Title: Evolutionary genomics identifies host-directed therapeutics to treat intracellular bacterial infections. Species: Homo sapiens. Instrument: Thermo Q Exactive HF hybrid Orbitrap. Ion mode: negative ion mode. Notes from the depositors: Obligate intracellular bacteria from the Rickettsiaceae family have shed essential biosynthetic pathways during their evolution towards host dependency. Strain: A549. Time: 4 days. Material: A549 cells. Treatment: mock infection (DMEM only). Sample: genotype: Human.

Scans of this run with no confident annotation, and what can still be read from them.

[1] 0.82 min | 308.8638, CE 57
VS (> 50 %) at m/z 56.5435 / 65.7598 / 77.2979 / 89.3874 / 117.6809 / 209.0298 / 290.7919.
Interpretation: Likely inorganic or metal-containing ion. This scan alone may not settle the call. Estimated probability 0.78.

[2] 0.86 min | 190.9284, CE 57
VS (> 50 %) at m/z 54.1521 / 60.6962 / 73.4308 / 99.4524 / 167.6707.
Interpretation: Likely inorganic or metal-containing ion. This scan alone may not settle the call. Estimated probability 0.78.

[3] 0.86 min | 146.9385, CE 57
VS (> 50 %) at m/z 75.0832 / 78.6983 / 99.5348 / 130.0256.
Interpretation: Likely inorganic or metal-containing ion. This scan alone may not settle the call. Estimated probability 0.65.

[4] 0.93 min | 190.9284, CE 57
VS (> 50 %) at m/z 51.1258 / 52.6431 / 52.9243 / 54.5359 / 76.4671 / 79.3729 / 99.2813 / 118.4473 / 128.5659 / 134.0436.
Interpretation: Likely inorganic or metal-containing ion. This scan alone may not settle the call. Estimated probability 0.77.

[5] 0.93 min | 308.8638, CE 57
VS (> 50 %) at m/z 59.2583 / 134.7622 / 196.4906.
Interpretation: Likely inorganic or metal-containing ion. This scan alone may not settle the call. Estimated probability 0.78.

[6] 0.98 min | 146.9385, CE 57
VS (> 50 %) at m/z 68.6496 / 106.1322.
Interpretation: Likely inorganic or metal-containing ion. This scan alone may not settle the call. Estimated probability 0.77.

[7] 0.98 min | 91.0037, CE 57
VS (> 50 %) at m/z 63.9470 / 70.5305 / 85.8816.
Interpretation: Ion formula probably C2H3O4-. This scan alone may not settle the call. Some main peaks are unassigned, so the spectrum may be mixed.

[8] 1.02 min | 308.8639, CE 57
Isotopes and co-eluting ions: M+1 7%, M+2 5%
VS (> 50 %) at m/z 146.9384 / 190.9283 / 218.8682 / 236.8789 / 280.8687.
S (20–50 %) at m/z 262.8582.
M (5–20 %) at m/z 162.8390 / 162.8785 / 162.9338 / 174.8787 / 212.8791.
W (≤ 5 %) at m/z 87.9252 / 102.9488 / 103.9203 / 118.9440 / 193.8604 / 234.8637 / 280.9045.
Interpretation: Likely inorganic or metal-containing ion. Estimated probability 0.80.

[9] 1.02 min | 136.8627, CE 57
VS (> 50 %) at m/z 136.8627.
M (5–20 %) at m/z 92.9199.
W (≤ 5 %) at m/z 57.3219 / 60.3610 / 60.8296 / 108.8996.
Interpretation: Likely inorganic or metal-containing ion. This scan alone may not settle the call. Estimated probability 0.78.

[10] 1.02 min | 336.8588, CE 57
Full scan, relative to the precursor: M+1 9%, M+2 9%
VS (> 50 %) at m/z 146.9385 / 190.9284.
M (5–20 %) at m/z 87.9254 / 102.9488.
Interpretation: Likely inorganic or metal-containing ion. Estimated probability 0.80.

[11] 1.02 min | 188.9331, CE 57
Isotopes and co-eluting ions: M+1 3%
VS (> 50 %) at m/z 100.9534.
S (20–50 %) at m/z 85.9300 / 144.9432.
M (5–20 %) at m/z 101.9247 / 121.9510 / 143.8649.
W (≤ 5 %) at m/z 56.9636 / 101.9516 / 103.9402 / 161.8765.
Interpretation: Likely inorganic or metal-containing ion. Estimated probability 0.80.

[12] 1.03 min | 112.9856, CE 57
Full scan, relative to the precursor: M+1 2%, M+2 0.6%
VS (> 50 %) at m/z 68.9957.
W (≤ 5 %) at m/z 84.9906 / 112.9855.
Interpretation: [M-H]- of C2HF3O2; a weak lead is Trifluoroacetic acid, O=C(O)C(F)(F)F or something close to it. Estimated probability 0.52.
Possible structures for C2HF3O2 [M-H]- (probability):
  Trifluoroacetic acid, O=C(O)C(F)(F)F, p=0.48
  not listed, p=0.52
Peak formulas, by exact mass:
  112.9855: C2F3O2- precursor
  68.9957: CF3- (loss of CO2)

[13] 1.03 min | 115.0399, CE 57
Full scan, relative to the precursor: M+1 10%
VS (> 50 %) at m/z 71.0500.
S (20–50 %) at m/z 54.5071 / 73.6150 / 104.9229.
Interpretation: C5H7O3-; most likely C5H8O3 as [M-H]-. No structure assigned. Some main peaks are unassigned, so the spectrum may be mixed.

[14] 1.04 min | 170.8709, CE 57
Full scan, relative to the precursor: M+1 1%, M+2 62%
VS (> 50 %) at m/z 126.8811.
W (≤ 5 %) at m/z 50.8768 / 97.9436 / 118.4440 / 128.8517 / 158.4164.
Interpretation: Likely inorganic or metal-containing ion. This scan alone may not settle the call. Estimated probability 0.78.

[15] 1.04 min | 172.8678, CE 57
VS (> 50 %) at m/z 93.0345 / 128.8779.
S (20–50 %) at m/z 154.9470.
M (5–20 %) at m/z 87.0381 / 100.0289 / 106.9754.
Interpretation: Likely inorganic or metal-containing ion. Estimated probability 0.80.

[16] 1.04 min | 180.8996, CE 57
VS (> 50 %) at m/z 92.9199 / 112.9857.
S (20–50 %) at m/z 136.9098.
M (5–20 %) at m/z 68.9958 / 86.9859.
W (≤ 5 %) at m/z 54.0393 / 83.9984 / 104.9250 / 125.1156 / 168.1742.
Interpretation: Likely inorganic or metal-containing ion. This scan alone may not settle the call. Estimated probability 0.78. The spectrum may be mixed.

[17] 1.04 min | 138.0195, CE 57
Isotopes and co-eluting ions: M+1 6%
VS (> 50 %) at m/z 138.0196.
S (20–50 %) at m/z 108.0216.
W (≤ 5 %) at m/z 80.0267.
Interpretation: C6H4NO3-; most likely C6H5NO3 as [M-H]-. No structure assigned.

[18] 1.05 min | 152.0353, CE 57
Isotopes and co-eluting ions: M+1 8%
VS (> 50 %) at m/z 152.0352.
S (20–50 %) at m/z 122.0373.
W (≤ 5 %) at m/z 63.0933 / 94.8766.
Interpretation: C7H6NO3-; most likely C7H7NO3 as [M-H]-. No structure assigned.

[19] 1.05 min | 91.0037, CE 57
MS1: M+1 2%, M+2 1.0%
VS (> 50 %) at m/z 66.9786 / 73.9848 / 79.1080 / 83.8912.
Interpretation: Ion formula probably C2H3O4-. Some main peaks are unassigned, so the spectrum may be mixed.

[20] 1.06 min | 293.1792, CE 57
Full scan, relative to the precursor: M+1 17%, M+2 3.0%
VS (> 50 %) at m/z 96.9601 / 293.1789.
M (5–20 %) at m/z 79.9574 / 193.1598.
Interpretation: [M-H]- of C14H30O4S; a weak lead is Myristyl sulfate, CCCCCCCCCCCCCCOS(=O)(=O)O or something close to it. Estimated probability 0.56.
Possible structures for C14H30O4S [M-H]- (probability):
  Myristyl sulfate, CCCCCCCCCCCCCCOS(=O)(=O)O, p=0.56
  sodium-tetradecyl-sulfate, CCCCC(CC)CCC(CC(C)C)OS(=O)(=O)O, p=0.23
  not listed, p=0.21
Peak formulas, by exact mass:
  293.1789: C14H29O4S- precursor
  193.1598: C13H21O-
  96.9601: HO4S-

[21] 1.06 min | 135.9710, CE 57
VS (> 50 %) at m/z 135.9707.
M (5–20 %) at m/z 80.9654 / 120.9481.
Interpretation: C2H2NO4S-; most likely C2H3NO4S as [M-H]-. No structure assigned. This scan alone may not settle the call. Estimated probability 0.92.
Possible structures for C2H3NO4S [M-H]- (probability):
  isocyanatomethanesulfonic acid, O=C=NCS(=O)(=O)O, p=0.17
  O=C1COS(=O)(=O)N1 (in silico), p=0.04
  not listed, p=0.79
Peak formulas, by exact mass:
  135.9707: C2H2NO4S- precursor
  80.9654: HO3S- (loss of C2HNO)

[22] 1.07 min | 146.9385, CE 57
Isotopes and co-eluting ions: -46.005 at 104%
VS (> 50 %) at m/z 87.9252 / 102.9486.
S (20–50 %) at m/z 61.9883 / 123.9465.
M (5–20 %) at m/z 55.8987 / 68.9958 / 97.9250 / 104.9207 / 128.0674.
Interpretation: Reads as iron adduct ion (FeC2H3O4-). Estimated probability 0.96.

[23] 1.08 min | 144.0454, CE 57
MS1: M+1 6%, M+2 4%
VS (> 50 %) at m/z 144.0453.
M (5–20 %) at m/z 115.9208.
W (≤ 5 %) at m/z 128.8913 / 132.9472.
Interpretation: Ion formula probably C9H6NO-.

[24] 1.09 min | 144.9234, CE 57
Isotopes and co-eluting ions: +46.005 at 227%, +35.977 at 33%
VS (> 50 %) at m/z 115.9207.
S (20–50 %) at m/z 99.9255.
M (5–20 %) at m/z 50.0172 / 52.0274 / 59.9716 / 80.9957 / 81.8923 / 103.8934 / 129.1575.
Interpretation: Likely inorganic or metal-containing ion. This scan alone may not settle the call. Estimated probability 0.78.

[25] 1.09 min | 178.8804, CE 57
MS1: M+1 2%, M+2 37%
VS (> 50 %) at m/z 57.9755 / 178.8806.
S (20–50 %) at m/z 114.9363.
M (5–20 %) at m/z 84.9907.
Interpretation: Likely inorganic or metal-containing ion. Estimated probability 0.80.
